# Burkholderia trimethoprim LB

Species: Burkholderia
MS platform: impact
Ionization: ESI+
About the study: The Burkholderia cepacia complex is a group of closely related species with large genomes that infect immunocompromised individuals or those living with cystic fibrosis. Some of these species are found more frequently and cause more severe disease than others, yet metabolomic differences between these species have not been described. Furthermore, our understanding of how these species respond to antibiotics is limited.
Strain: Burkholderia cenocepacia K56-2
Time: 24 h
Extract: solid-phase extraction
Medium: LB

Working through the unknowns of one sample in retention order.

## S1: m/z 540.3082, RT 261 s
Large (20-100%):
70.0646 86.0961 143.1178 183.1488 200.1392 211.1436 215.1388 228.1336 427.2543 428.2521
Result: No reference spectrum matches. Formula: undetermined. By mass alone: 143.1178 C7H15N2O+, 86.0961 C5H12N+, 70.0646 C4H8N+.

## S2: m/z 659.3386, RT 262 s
Medium (5-20%):
169.0969 [C8H13N2O2+] 171.1125 [C8H15N2O2+] 246.1165 415.2326 489.2339 490.2367
Large (20-100%):
70.0646 [C4H8N+] 217.1333 [C13H17N2O+] 245.1130 659.3388 [C32H47N6O9+ (precursor)]
Result: Likely CC(NC(=O)C(N)C(C)C)C(=O)N1CCCC1C(=O)NC(Cc1ccccc1)C(=O)N1CCCC1C(=O)NC(CCC(=O)O)C(=O)O or a close isomer (C32H46N6O9, [M+H]+). Class: Carboxylic acids and derivatives. Estimated probability 0.78.
Possible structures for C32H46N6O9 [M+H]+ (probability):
- 0.78 CC(NC(=O)C(N)C(C)C)C(=O)N1CCCC1C(=O)NC(Cc1ccccc1)C(=O)N1CCCC1C(=O)NC(CCC(=O)O)C(=O)O
- 0.22 none of these

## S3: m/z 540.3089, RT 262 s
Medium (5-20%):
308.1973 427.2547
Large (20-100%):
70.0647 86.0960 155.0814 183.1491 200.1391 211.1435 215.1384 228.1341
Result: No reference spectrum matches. Formula: undetermined. By mass alone: 86.0960 C5H12N+, 70.0647 C4H8N+.

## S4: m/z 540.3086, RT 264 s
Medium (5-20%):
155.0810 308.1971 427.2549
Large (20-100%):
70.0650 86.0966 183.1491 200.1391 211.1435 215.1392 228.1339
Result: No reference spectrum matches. Formula: undetermined. By mass alone: 86.0966 C5H12N+, 70.0650 C4H8N+.

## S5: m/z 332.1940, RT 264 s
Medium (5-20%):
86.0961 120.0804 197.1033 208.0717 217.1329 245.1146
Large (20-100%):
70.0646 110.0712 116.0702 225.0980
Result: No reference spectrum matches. Formula: undetermined. By mass alone: 116.0702 C5H10NO2+, 86.0961 C5H12N+, 70.0646 C4H8N+.

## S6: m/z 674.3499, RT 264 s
Medium (5-20%):
198.1241 [C9H16N3O2+] 245.1284 [C14H17N2O2+] 323.1718 430.2298 527.2820
Large (20-100%):
70.0648 [C4H8N+] 120.0805 217.1332 [C13H17N2O+] 226.1190 [C10H16N3O3+] 674.3503 [C32H48N7O9+ (precursor)]
Result: Likely CC(C)C(NC(=O)C(CO)NC(=O)C(CCC(N)=O)NC(=O)C1CCCN1C(=O)C1CCCN1C(=O)C(N)Cc1ccccc1)C(=O)O or a close isomer (C32H47N7O9, [M+H]+). Class: Polypeptides. Estimated probability 0.77.
Possible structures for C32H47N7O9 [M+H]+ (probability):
- 0.77 CC(C)C(NC(=O)C(CO)NC(=O)C(CCC(N)=O)NC(=O)C1CCCN1C(=O)C1CCCN1C(=O)C(N)Cc1ccccc1)C(=O)O
- 0.23 none of these

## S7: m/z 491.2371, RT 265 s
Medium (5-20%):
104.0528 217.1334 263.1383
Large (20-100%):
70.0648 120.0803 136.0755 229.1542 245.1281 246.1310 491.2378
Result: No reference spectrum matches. Formula: undetermined. By mass alone: 70.0648 C4H8N+.

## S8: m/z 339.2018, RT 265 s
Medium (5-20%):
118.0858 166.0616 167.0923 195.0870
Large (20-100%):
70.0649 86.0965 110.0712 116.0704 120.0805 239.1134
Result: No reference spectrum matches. Ranked ion formulas (unconfirmed): C16H27N4O4+ (91% of fragment height). By mass alone: 118.0858 C5H12NO2+, 116.0704 C5H10NO2+, 86.0965 C5H12N+, 70.0649 C4H8N+.
